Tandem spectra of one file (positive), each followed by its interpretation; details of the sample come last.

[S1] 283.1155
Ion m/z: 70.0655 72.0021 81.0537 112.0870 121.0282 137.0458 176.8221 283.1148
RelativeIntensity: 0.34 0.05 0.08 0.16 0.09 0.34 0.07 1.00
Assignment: By mass alone: 137.0458 C5H5N4O+, 112.0870 C5H10N3+, 70.0655 C4H8N+. Formula candidates: C10H15N6O4+, score 0.10. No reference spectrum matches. RT 0.6 min.

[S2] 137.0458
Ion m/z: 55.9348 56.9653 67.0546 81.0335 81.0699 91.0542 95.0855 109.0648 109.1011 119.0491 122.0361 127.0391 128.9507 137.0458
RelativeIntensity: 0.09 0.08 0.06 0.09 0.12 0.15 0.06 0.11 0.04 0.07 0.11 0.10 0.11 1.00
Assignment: Tentative composition C5H5N4O+. A better scan would help confirm this. RT 0.7 min.

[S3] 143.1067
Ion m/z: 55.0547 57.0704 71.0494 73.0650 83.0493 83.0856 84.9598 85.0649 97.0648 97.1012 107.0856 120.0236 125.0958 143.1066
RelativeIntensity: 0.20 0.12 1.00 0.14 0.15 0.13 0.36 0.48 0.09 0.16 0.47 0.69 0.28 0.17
ann: [C4H7+ loss of C4H8O2] [C4H9+ loss of C4H6O2] [C4H7O+ loss of C4H8O] [C4H9O+ loss of C4H6O] [C5H7O+ loss of C3H8O] [C6H11+ loss of C2H4O2] - [C5H9O+ loss of C3H6O] [C6H9O+ loss of C2H6O] [C7H13+ loss of CH2O2] [C8H11+ loss of 2 H2O] - [C8H13O+ loss of H2O] [precursor]
Assignment: Ion C8H15O2+, likely [M+H]+ of C8H14O2; structure open. Confidence 0.86. RT 0.8 min.

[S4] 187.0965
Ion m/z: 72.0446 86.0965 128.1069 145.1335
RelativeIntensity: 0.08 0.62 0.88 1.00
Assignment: Formula: undetermined. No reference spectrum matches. RT 0.7 min.

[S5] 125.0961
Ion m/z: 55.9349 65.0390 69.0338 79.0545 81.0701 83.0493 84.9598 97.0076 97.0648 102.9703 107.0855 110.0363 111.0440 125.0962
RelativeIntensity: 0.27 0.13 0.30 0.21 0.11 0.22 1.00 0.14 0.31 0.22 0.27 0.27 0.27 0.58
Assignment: Tentative composition C8H13O+. RT 0.8 min.

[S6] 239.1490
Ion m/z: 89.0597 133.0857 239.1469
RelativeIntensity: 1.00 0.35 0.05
ann: [C4H9O2+ loss of C6H14O4] [C6H13O3+ loss of C4H10O3] [precursor]
Assignment: Likely pentaethylene glycol, OCCOCCOCCOCCOCCO (C10H22O6, [M+H]+). Class: Organooxygen compounds. Confidence 0.83. RT 0.7 min.
Ranked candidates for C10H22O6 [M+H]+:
  0.83 pentaethylene glycol, OCCOCCOCCOCCOCCO
  0.17 none of these

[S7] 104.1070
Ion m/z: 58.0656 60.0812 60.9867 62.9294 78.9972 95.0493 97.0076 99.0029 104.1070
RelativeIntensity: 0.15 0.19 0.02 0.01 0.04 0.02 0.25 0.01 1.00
ann: [C3H8N+ loss of C2H6O] [C3H10N+ loss of C2H4O] - - - - - - [precursor]
Assignment: Ion formula C5H14NO+; adduct and structure open. Class: Organonitrogen compounds. Confidence 1.00. RT 0.6 min.

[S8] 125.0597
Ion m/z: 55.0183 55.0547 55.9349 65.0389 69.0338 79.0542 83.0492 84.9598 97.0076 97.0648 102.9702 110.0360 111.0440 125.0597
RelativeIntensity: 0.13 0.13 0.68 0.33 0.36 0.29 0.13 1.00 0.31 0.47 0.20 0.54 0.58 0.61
ann: [C3H3O+ loss of C4H6O] [C4H7+ loss of C3H2O2] - [C5H5+ loss of C2H4O2] [C4H5O+ loss of C3H4O] [C6H7+ loss of CH2O2] [C5H7O+ loss of C2H2O] - - [C6H9O+ loss of CO] - [C6H6O2+•] [C6H7O2+ loss of CH2] [precursor]
Assignment: Ion formula C7H9O2+; adduct and structure open. Class: Phenols. Confidence 1.00. RT 0.7 min.
Ranked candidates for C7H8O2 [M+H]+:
  0.17 Guaiacol, COc1ccccc1O
  0.05 4-Methylcatechol, Cc1ccc(O)c(O)c1
  0.04 Methylhydroquinone, Cc1cc(O)ccc1O
  0.04 4-Methoxyphenol, COc1ccc(O)cc1
  0.03 3-methylcatechol, Cc1cccc(O)c1O
  0.67 none of these

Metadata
Source given for the study: environmental samples
Mass spectrometer: Q Exactive
Method: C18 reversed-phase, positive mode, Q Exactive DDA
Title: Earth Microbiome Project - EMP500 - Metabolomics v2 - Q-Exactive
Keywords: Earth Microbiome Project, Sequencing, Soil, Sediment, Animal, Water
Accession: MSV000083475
